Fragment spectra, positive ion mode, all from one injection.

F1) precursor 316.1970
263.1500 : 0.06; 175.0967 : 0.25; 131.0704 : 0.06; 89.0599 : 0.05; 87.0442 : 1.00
Low-mass fragments fit 87.0442 C4H7O2+. Elutes at 2.6 min.

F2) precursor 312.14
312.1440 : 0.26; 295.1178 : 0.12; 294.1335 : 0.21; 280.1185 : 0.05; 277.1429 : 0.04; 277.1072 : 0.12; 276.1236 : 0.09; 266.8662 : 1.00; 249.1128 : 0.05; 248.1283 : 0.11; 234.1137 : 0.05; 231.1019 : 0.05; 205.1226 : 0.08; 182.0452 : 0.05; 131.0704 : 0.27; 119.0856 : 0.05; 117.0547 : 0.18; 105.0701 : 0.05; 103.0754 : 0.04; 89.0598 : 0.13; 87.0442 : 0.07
Low-mass fragments fit 131.0704 C6H11O3+, 119.0856 C9H11+, 117.0547 C5H9O3+, 89.0598 C4H9O2+, 87.0442 C4H7O2+. Elutes at 4.5 min.

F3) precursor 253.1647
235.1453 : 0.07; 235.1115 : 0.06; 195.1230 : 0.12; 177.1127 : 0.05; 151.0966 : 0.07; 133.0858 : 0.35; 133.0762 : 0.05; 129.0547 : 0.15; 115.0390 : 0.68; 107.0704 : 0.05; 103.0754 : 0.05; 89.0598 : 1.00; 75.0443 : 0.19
Low-mass fragments fit 151.0966 C6H15O4+, 133.0858 C6H13O3+, 133.0762 C8H9N2+, 89.0598 C4H9O2+, 75.0443 C3H7O2+. Elutes at 3.0 min.

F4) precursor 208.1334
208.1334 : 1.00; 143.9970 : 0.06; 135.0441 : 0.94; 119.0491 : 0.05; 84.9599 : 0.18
No annotation. Elutes at 5.1 min.

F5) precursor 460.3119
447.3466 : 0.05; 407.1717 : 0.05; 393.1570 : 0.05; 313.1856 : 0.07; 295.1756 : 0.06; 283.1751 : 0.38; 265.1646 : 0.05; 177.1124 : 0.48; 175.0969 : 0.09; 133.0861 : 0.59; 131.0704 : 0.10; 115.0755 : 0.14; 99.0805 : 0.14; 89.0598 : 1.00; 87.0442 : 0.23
Low-mass fragments fit 133.0861 C6H13O3+, 131.0704 C6H11O3+, 115.0755 C6H11O2+, 99.0805 C6H11O+, 89.0598 C4H9O2+, 87.0442 C4H7O2+. Elutes at 5.7 min.

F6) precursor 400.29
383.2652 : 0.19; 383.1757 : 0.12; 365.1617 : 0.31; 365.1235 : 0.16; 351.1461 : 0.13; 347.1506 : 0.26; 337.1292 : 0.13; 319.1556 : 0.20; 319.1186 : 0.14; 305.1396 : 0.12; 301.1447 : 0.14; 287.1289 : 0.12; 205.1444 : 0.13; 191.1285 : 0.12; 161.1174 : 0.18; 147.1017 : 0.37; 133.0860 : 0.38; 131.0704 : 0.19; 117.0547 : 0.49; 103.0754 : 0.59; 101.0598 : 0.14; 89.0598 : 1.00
Low-mass fragments fit 161.1174 C8H17O3+, 147.1017 C7H15O3+, 133.0860 C6H13O3+, 131.0704 C6H11O3+, 117.0547 C5H9O3+, 103.0754 C5H11O2+, 101.0598 C5H9O2+, 89.0598 C4H9O2+. Elutes at 5.2 min.

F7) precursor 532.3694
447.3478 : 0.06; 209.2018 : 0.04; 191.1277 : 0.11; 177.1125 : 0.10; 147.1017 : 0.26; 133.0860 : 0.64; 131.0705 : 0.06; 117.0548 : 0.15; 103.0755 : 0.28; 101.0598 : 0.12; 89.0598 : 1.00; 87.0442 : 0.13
Low-mass fragments fit 147.1017 C7H15O3+, 133.0860 C6H13O3+, 131.0705 C6H11O3+, 117.0548 C5H9O3+, 103.0755 C5H11O2+, 101.0598 C5H9O2+, 89.0598 C4H9O2+, 87.0442 C4H7O2+. Elutes at 5.7 min.

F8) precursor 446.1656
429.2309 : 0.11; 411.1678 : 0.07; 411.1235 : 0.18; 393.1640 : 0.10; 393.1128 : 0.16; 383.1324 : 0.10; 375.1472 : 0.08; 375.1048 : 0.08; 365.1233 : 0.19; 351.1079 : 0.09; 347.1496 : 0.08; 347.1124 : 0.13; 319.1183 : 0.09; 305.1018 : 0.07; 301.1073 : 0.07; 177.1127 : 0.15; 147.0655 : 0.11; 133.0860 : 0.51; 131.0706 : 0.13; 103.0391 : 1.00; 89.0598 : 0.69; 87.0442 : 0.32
Low-mass fragments fit 147.0655 C6H11O4+, 133.0860 C6H13O3+, 131.0706 C6H11O3+, 103.0391 C4H7O3+, 89.0598 C4H9O2+, 87.0442 C4H7O2+. Elutes at 3.9 min.

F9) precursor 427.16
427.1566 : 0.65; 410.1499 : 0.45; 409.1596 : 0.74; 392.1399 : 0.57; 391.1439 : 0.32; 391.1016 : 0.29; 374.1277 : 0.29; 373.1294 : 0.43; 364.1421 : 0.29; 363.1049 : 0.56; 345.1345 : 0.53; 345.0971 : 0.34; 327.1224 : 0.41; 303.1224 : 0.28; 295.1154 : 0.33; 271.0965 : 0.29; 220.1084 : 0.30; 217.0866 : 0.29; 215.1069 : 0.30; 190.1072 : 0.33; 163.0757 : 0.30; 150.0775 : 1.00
Low-mass fragments fit 150.0775 C6H8N5+. Elutes at 3.5 min.

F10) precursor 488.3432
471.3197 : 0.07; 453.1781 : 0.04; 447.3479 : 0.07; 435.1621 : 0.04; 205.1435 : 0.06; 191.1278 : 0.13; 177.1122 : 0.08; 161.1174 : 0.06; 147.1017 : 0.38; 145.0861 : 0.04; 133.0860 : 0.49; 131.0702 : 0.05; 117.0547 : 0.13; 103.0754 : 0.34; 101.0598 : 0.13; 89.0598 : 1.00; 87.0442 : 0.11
Low-mass fragments fit 161.1174 C8H17O3+, 147.1017 C7H15O3+, 133.0860 C6H13O3+, 117.0547 C5H9O3+, 103.0754 C5H11O2+, 101.0598 C5H9O2+, 89.0598 C4H9O2+, 87.0442 C4H7O2+. Elutes at 5.5 min.

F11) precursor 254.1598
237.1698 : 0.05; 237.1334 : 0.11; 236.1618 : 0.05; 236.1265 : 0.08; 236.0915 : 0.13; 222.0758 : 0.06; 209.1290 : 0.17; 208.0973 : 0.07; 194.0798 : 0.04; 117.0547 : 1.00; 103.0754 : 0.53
Low-mass fragments fit 103.0754 C5H11O2+. Elutes at 3.9 min.

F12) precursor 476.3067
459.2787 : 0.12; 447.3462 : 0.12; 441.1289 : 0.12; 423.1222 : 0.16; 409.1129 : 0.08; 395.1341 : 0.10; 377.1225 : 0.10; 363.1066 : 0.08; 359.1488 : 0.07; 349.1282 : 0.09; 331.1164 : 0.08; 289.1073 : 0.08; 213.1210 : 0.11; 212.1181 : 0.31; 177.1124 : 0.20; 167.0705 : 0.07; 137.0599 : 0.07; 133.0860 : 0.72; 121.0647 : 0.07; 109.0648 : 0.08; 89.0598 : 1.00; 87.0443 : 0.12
Low-mass fragments fit 167.0705 C9H11O3+, 137.0599 C8H9O2+, 133.0860 C6H13O3+, 121.0647 C8H9O+, 109.0648 C7H9O+, 89.0598 C4H9O2+, 87.0443 C4H7O2+. Elutes at 4.1 min.

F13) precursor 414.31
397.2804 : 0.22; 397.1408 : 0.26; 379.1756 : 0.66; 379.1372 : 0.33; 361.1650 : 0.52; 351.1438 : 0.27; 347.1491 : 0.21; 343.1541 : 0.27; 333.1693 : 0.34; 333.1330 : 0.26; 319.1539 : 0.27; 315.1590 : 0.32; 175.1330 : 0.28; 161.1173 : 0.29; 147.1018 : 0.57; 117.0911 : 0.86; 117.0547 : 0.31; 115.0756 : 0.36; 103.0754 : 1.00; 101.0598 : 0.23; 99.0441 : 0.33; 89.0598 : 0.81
Low-mass fragments fit 161.1173 C8H17O3+, 147.1018 C7H15O3+, 117.0911 C6H13O2+, 117.0547 C5H9O3+, 115.0756 C6H11O2+, 103.0754 C5H11O2+, 101.0598 C5H9O2+, 99.0441 C5H7O2+, 89.0598 C4H9O2+. Elutes at 5.8 min.

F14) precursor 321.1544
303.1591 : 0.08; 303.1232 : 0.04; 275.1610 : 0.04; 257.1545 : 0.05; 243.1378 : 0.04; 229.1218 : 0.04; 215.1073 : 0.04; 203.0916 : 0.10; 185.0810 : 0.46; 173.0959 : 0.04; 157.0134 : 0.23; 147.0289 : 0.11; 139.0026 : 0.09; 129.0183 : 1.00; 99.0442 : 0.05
Low-mass fragments fit 147.0289 C5H7O5+, 129.0183 C5H5O4+, 99.0442 C5H7O2+. Elutes at 5.8 min.

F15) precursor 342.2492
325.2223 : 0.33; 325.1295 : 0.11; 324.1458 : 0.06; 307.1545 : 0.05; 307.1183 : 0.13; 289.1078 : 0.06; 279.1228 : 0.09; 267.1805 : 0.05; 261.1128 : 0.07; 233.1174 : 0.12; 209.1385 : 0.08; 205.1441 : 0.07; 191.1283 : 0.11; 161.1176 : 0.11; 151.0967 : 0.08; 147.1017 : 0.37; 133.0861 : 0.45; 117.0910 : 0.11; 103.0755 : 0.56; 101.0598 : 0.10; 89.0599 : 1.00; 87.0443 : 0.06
Low-mass fragments fit 151.0967 C6H15O4+, 133.0861 C6H13O3+, 117.0910 C6H13O2+, 103.0755 C5H11O2+, 101.0598 C5H9O2+, 89.0599 C4H9O2+, 87.0443 C4H7O2+. Elutes at 4.5 min.

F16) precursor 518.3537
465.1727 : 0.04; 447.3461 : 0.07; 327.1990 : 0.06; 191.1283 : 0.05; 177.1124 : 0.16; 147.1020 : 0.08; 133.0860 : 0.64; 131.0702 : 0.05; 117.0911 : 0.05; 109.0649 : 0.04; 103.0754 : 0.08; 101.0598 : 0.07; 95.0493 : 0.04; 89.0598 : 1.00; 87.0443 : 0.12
Low-mass fragments fit 147.1020 C7H15O3+, 133.0860 C6H13O3+, 131.0702 C6H11O3+, 103.0754 C5H11O2+, 101.0598 C5H9O2+, 89.0598 C4H9O2+, 87.0443 C4H7O2+. Elutes at 5.3 min.

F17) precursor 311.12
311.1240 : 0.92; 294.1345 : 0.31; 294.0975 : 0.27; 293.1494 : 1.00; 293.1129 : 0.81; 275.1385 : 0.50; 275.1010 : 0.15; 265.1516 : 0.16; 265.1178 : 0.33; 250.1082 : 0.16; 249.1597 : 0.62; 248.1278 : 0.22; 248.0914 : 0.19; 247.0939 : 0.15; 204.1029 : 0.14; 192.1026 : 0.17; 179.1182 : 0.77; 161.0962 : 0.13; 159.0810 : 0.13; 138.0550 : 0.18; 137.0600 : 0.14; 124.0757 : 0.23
Low-mass fragments fit 138.0550 C7H8NO2+, 137.0600 C8H9O2+, 124.0757 C7H10NO+. Elutes at 2.7 min.

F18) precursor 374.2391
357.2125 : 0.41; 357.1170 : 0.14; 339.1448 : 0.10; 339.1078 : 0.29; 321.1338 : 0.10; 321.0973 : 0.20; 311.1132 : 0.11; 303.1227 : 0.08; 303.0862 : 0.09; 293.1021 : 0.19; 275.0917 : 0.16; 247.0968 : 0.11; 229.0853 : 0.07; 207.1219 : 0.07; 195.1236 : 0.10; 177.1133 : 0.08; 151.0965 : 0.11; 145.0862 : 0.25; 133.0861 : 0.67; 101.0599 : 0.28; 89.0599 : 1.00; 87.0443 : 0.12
Low-mass fragments fit 151.0965 C6H15O4+, 145.0862 C7H13O3+, 133.0861 C6H13O3+, 101.0599 C5H9O2+, 89.0599 C4H9O2+, 87.0443 C4H7O2+. Elutes at 3.0 min.

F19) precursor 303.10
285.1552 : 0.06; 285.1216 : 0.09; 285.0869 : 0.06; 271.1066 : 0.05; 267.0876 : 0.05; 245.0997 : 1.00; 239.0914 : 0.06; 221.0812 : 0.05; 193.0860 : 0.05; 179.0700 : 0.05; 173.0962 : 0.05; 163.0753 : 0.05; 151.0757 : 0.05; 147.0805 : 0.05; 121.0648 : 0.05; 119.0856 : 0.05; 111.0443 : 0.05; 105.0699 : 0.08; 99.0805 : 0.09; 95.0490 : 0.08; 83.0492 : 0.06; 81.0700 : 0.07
Low-mass fragments fit 121.0648 C8H9O+, 105.0699 C8H9+, 99.0805 C6H11O+, 95.0490 C6H7O+, 83.0492 C5H7O+, 81.0700 C6H9+. Elutes at 3.4 min.

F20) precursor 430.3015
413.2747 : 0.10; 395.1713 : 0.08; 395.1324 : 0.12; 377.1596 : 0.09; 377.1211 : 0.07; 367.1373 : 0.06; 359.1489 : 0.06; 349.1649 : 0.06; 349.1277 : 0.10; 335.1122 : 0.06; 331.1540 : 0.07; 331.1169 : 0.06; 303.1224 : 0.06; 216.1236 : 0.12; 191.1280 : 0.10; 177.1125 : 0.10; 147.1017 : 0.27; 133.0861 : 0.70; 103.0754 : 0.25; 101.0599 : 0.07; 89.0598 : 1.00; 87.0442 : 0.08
Low-mass fragments fit 147.1017 C7H15O3+, 133.0861 C6H13O3+, 103.0754 C5H11O2+, 101.0599 C5H9O2+, 89.0598 C4H9O2+, 87.0442 C4H7O2+. Elutes at 4.9 min.

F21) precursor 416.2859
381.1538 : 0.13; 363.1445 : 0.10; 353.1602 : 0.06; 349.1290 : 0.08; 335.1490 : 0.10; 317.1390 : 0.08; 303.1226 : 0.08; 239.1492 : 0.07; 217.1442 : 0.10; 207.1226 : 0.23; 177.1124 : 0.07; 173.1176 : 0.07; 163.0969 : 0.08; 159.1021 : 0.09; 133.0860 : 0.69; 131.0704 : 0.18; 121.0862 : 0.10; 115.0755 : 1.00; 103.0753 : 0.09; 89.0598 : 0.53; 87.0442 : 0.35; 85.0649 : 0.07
Low-mass fragments fit 173.1176 C9H17O3+, 163.0969 C7H15O4+, 159.1021 C8H15O3+, 133.0860 C6H13O3+, 131.0704 C6H11O3+, 121.0862 C5H13O3+, 115.0755 C6H11O2+, 103.0753 C5H11O2+, 89.0598 C4H9O2+, 87.0442 C4H7O2+, 85.0649 C5H9O+. Elutes at 5.5 min.

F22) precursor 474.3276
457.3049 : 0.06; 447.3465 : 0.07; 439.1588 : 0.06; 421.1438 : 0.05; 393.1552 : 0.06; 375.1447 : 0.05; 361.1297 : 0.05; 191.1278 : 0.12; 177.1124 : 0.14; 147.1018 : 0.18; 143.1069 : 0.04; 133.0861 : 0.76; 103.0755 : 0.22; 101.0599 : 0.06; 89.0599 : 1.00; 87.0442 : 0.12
Low-mass fragments fit 147.1018 C7H15O3+, 133.0861 C6H13O3+, 103.0755 C5H11O2+, 101.0599 C5H9O2+, 89.0599 C4H9O2+, 87.0442 C4H7O2+. Elutes at 5.1 min.

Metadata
Source given for the study: environmental samples
Instrument: Q Exactive
Study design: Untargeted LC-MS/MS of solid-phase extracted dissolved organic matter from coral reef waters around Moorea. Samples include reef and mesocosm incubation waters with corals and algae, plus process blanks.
Extract: solid-phase extraction (PPL)
Setting: coral reef, Moorea
Material: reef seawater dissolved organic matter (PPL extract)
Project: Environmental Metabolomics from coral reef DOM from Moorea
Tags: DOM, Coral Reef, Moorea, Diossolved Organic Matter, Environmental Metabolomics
